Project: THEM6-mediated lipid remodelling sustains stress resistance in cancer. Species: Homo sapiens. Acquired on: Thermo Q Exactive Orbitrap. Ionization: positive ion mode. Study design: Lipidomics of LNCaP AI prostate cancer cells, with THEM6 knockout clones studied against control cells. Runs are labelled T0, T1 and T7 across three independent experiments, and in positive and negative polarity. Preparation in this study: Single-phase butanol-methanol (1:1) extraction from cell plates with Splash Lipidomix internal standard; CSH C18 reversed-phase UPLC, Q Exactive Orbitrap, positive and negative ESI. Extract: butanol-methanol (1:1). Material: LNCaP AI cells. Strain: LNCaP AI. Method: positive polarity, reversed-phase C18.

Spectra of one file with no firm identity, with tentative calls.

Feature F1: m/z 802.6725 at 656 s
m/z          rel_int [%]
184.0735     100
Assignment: Likely the lipid PC O-38:1 (C46H92NO7P, [M+H]+).
Annotated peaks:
184.0735 = C5H15NO4P+

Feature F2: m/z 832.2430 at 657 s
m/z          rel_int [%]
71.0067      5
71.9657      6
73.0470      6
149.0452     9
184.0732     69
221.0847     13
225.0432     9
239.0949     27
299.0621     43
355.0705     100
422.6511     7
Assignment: Reads as siloxane background ion.

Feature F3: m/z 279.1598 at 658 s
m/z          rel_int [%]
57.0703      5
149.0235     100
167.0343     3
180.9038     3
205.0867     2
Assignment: [M+H]+ of C16H22O4; best candidate, uncertain: MEHP, CCCCC(CC)COC(=O)c1ccccc1C(=O)O.
Annotated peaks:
57.0703 = C4H9+
149.0235 = C8H5O3+
Chance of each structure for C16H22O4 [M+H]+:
MEHP, CCCCC(CC)COC(=O)c1ccccc1C(=O)O (0.65)
Octyl hydrogen phthalate, CCCCCCCCOC(=O)c1ccccc1C(=O)O (0.04)
not listed (0.31)

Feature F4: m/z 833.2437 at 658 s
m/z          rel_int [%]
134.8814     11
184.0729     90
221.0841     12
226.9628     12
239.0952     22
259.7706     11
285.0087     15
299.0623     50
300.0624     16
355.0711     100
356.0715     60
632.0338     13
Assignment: Reads as siloxane background ion.

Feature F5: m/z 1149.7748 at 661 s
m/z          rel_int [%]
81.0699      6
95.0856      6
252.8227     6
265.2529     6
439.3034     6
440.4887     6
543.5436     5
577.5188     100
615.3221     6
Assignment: Fragments with one fitting formula: 95.0856 C7H11+, 81.0699 C6H9+.

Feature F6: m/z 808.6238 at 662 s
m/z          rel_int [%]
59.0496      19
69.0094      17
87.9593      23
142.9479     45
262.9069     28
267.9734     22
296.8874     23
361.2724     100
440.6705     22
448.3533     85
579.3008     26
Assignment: Tentative composition C47H87NO7P+.

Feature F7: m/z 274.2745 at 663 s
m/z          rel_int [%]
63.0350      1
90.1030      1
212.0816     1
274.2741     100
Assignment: Tentative composition C16H36NO2+.

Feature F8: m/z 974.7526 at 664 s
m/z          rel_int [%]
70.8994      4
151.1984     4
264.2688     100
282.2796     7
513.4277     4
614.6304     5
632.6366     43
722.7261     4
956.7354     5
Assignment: Tentatively the lipid Hex2Cer 42:1;O2 (C54H103NO13, [M+H]+).
Annotated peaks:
264.2688 = C18H34N+
282.2796 = C18H36NO+
632.6366 = C42H82NO2+

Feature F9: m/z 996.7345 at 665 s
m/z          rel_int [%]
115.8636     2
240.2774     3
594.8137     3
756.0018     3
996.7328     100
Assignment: The ion is C54H103NNaO13+. This ion alone may not settle the call.

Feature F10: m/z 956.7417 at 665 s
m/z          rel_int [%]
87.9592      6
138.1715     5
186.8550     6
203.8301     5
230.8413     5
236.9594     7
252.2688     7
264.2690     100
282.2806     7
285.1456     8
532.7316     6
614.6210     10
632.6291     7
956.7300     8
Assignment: Tentatively the lipid Hex2Cer 42:1;O2 (C54H103NO13, [M+H-H2O]+). This ion alone may not settle the call.
Annotated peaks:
252.2688 = C17H34N+
264.2690 = C18H34N+
282.2806 = C18H36NO+
956.7300 = C54H102NO12+ (precursor)

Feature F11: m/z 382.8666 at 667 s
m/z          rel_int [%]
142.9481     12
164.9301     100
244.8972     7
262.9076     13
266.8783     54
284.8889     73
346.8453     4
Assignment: Reads as inorganic or metal-containing ion.

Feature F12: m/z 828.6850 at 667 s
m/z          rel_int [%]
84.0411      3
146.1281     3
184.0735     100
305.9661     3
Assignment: Ion C48H95NO7P+, likely [M+H]+ of C48H94NO7P; structure open.
Annotated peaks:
184.0735 = C5H15NO4P+

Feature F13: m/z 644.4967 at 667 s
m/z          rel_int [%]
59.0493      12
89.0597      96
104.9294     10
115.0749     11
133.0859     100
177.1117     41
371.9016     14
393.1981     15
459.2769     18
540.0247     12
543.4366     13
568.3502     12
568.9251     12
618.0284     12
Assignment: Ion C32H70NO11+, likely [M+NH4]+ of C32H66O11; structure open.
Annotated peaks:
59.0493 = C3H7O+
89.0597 = C4H9O2+
115.0749 = C6H11O2+
133.0859 = C6H13O3+
177.1117 = C8H17O4+
Chance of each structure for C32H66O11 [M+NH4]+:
CCCCCCCCCCCCOCCOCCOCCOCCOCCOCCOCCOCCOCCOCCO (0.37)
CC(C)CC(C)CC(CC(C)C)OCCOCCOCCOCCOCCOCCOCCOCCOCCOCCO (0.06)
CCCCCCCCCCC(C)OCCOCCOCCOCCOCCOCCOCCOCCOCCOCCO (in silico) (0.04)
not listed (0.53)

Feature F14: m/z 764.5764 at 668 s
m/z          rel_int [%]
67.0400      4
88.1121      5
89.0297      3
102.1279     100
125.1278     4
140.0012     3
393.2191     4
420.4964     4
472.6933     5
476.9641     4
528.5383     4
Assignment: Fragments with one fitting formula: 102.1279 C6H16N+, 88.1121 C5H14N+.

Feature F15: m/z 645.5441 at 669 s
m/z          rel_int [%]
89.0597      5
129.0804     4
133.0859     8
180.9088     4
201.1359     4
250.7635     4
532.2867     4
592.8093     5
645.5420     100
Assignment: The ion is C39H74NaO5+. This ion alone may not settle the call.

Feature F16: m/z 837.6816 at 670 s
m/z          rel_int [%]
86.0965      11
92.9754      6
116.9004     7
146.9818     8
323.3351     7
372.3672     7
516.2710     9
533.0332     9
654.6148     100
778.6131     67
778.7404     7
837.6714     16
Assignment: Likely the lipid SM 42:1;O2 (C47H95N2O6P, [M+Na]+).
Annotated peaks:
86.0965 = C5H12N+
146.9818 = C2H5NaO4P+
654.6148 = C42H81NNaO2+

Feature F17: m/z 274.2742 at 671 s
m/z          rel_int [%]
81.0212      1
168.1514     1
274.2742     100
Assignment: Tentative composition C16H36NO2+. A better scan would help confirm this.

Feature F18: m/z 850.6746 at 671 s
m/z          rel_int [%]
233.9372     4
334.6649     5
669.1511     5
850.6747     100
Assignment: Tentative composition C48H93NNaO9+. This ion alone may not settle the call.

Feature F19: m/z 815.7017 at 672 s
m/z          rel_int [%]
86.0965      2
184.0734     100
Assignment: Ion C47H96N2O6P+, likely [M+H]+ of C47H95N2O6P; structure open.
Annotated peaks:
184.0734 = C5H15NO4P+

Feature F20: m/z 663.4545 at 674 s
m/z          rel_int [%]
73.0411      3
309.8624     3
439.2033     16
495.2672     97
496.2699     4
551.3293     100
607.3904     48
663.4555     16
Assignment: [M+H]+ of C42H63O4P, probably Tris(2,4-di-tert-butylphenyl)phosphate, CC(C)(C)c1ccc(OP(=O)(Oc2ccc(C(C)(C)C)cc2C(C)(C)C)Oc2ccc(C(C)(C)C)cc2C(C)(C)C)c(C(C)(C)C)c1.
Annotated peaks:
439.2033 = C26H32O4P+
495.2672 = C30H40O4P+
551.3293 = C34H48O4P+
607.3904 = C38H56O4P+
663.4555 = C42H64O4P+ (precursor)
Chance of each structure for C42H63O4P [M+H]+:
Tris(2,4-di-tert-butylphenyl)phosphate, CC(C)(C)c1ccc(OP(=O)(Oc2ccc(C(C)(C)C)cc2C(C)(C)C)Oc2ccc(C(C)(C)C)cc2C(C)(C)C)c(C(C)(C)C)c1 (0.80)
tris(3,5-ditert-butylphenyl) phosphate, CC(C)(C)c1cc(OP(=O)(Oc2cc(C(C)(C)C)cc(C(C)(C)C)c2)Oc2cc(C(C)(C)C)cc(C(C)(C)C)c2)cc(C(C)(C)C)c1 (0.04)
not listed (0.16)

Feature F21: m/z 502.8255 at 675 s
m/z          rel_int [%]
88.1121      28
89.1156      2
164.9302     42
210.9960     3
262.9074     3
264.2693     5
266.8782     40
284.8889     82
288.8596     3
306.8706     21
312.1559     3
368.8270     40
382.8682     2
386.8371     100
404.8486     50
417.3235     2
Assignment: Reads as inorganic or metal-containing ion.

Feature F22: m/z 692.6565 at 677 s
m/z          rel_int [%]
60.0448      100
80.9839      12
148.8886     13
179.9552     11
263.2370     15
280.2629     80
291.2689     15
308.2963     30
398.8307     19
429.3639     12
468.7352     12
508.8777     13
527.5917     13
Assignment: Tentative composition C44H86NO4+.
Annotated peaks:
60.0448 = C2H6NO+
263.2370 = C18H31O+
280.2629 = C18H34NO+
291.2689 = C20H35O+
308.2963 = C20H38NO+
